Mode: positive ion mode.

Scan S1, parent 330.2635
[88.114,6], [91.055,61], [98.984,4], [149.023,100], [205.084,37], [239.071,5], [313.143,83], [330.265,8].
The ion is C18H36NO4+. Retention time: 1.6 min.

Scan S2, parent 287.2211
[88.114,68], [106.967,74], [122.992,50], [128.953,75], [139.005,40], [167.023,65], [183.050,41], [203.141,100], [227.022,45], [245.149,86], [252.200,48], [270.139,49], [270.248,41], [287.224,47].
Fragments with one fitting formula: 88.114 C5H14N+. Retention time: 1.6 min.

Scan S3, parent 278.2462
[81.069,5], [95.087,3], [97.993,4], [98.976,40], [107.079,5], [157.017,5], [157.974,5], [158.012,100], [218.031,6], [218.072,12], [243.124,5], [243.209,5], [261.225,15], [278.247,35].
Ion formula probably C18H32NO+. Much of the strong signal is not assigned to this ion. Retention time: 1.6 min.

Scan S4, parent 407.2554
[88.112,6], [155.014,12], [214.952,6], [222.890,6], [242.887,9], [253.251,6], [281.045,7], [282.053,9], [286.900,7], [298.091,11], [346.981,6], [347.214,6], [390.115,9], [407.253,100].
Fragments with one fitting formula: 88.112 C5H14N+. Retention time: 1.7 min.

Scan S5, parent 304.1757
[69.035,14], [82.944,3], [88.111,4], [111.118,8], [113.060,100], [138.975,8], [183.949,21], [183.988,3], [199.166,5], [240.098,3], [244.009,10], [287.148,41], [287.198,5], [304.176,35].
[M+NH4]+ of C14H22O6, probably C=C(C)C(=O)OCCOCCOCCOC(=O)C(=C)C. Confidence 0.76. Retention time: 1.8 min.
Ranked candidates for C14H22O6 [M+NH4]+: C=C(C)C(=O)OCCOCCOCCOC(=O)C(=C)C: 0.76; other: 0.24
Peak assignments: 69.035 C4H5O+; 111.118 C8H15+; 113.060 C6H9O2+; 287.148 C14H23O6+ (loss of NH3); 304.176 C14H26NO6+ precursor

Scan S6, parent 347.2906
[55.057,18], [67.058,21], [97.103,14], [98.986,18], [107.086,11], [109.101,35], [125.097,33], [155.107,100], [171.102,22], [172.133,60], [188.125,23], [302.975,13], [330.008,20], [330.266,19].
Precursor loses NH3 to 330.266. Candidate ion formulas, none certain: C18H39N2O4+, score 0.63. Assuming C18H39N2O4+: main product ions: 330.266 C18H36NO4+, 172.133 C9H18NO2+, 171.102 C9H15O3+, 155.107 C9H15O2+, 125.097 C8H13O+, 109.101 C8H13+, 107.086 C8H11+. Retention time: 1.8 min.

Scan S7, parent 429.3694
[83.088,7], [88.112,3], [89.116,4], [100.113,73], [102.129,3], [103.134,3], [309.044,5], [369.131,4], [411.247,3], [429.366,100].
Fragments with one fitting formula: 100.113 C6H14N+. Candidate ion formulas, none certain: C24H49N2O4+, score 0.13. Retention time: 1.8 min.

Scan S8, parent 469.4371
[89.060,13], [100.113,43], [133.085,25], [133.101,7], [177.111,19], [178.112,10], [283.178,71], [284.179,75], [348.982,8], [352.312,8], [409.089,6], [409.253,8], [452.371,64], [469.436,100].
Fragments with one fitting formula: 100.113 C6H14N+, 89.060 C4H9O2+. Commonly read as 89.060 (polyethylene glycol unit), though other structures fit. Retention time: 1.8 min.

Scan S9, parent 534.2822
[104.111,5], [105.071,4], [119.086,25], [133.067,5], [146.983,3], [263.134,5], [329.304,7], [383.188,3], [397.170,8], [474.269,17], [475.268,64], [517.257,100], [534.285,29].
Precursor loses NH3 to 517.257. Retention time: 1.9 min.

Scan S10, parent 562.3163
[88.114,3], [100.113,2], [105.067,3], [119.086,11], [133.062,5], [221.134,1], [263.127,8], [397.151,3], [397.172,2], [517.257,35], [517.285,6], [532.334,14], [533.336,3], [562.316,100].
Precursor loses C2H7N to 517.257. Fragments with one fitting formula: 100.113 C6H14N+, 88.114 C5H14N+. Retention time: 1.9 min.

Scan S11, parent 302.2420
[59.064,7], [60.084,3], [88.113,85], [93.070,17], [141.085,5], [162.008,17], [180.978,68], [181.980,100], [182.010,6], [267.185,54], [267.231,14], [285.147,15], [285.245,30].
Ion formula probably C18H33NNaO+. Another ion of the same compound would help confirm this. Retention time: 2.1 min.

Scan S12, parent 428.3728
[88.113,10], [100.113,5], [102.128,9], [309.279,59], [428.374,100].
Ion C25H50NO4+, likely [M]+ of C25H50NO4; structure open. Confidence 0.74. Retention time: 2.2 min.
Ranked candidates for C25H50NO4 [M]+: CCCCCCCCCCCCCCCC(CC(=O)OCC[N+](C)(C)C)OC(C)=O (in silico): 0.14; CCCCCCCCC=CCCCCCCCC(=O)OCC[N+](C)(CCO)CCO: 0.05; other: 0.81
Peak assignments: 88.113 C5H14N+; 100.113 C6H14N+; 102.128 C6H16N+; 309.279 C20H37O2+; 428.374 C25H50NO4+ precursor

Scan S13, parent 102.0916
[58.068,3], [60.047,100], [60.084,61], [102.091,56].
Ion formula probably C5H12NO+. Retention time: 2.8 min.

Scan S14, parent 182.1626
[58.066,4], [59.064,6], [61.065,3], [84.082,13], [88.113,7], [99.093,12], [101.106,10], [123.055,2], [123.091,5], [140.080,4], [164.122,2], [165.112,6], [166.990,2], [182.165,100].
Ion formula probably C10H20N3+. Confidence 0.73. Retention time: 2.8 min.
Peak assignments: 58.066 C3H8N+; 84.082 C5H10N+ (loss of C5H10N2); 88.113 C5H14N+ (loss of C5H6N2); 99.093 C5H11N2+ (loss of C5H9N); 101.106 C5H13N2+ (loss of C5H7N); 123.091 C7H11N2+ (loss of C3H9N); 182.165 C10H20N3+ precursor

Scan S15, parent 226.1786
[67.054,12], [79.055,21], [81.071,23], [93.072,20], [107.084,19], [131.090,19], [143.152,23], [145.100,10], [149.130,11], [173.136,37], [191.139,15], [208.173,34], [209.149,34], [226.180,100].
Ion formula probably C13H24NO2+. Retention time: 3.0 min.

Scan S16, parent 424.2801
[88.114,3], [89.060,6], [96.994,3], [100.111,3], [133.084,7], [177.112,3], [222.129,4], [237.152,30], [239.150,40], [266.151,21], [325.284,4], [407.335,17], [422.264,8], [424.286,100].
Fragments with one fitting formula: 100.111 C6H14N+, 89.060 C4H9O2+, 88.114 C5H14N+. Retention time: 3.0 min.

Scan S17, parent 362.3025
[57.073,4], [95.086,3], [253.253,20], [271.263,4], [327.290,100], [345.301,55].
Candidate ion formulas, none certain: C23H40NO2+, score 0.52. Top candidate: [M+H]+ of C23H39NO2. Retention time: 3.1 min.

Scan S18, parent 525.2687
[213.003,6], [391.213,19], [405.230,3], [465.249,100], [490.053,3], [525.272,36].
Precursor loses C2H4O2 to 465.249. Candidate ion formulas, none certain: C27H41O10+, score 0.31. Retention time: 3.1 min.

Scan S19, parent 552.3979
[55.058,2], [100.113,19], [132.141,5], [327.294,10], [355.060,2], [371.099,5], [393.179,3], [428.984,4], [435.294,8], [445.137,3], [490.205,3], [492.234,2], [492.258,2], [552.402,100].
Ion formula probably C28H59NO7P+. Another ion of the same compound would help confirm this. Retention time: 3.2 min.

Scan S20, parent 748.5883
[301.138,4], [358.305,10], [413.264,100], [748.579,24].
Candidate ion formulas, none certain: C41H82NO10+, score 0.14; C41H83NO8P+, score 0.08. Retention time: 3.9 min.

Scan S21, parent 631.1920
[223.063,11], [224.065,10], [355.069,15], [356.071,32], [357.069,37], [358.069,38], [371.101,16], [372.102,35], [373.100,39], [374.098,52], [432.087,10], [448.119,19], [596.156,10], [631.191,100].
Precursor loses H2O + NH3 to 596.156. Retention time: 3.9 min.

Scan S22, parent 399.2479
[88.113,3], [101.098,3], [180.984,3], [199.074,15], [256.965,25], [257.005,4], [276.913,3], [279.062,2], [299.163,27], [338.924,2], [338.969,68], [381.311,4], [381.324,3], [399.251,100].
Ion formula probably C18H40O7P+. Retention time: 4.3 min.

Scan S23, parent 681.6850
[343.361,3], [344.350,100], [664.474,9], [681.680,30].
Candidate ion formulas, none certain: C43H89N2O3+, score 0.70. Top candidate: [M+H]+ of C43H88N2O3. Retention time: 4.6 min.

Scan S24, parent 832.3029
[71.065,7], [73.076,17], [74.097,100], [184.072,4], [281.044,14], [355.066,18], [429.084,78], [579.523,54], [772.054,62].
Fragments with one fitting formula: 74.097 C4H12N+, 73.076 C3H9N2+. Retention time: 5.5 min.

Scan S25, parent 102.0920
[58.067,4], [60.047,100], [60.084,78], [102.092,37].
Ion formula probably C5H12NO+. Retention time: 5.7 min.

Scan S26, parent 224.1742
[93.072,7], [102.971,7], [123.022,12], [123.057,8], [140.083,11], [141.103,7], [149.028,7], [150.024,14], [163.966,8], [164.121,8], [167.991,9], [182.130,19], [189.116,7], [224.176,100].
No annotation. Retention time: 5.7 min.

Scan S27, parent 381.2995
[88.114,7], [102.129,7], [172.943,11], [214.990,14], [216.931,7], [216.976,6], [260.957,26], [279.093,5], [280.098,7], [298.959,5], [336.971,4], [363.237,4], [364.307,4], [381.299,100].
Fragments with one fitting formula: 102.129 C6H16N+, 88.114 C5H14N+. Retention time: 6.0 min.

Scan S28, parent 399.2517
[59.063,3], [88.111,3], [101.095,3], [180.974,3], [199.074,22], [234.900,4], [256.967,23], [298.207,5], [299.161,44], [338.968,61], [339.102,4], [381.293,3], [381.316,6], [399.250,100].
Ion formula probably C18H40O7P+. Retention time: 6.1 min.

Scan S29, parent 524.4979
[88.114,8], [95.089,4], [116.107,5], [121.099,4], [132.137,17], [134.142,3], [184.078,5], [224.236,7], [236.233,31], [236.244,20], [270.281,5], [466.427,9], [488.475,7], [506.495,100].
A weak lead: Cer 33:1;O2, C33H65NO3, [M+H]+. A better scan would help confirm this. Confidence 0.66. Retention time: 6.6 min.
Peak assignments: 88.114 C5H14N+; 116.107 C6H14NO+; 132.137 C7H18NO+; 224.236 C15H30N+; 270.281 C17H36NO+; 466.427 C29H56NO3+ (loss of C4H10); 506.495 C33H64NO2+ (loss of H2O)

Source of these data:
Organism: Rattus norvegicus
Material: lipid standards
Method: RP LC-QTOF
Study: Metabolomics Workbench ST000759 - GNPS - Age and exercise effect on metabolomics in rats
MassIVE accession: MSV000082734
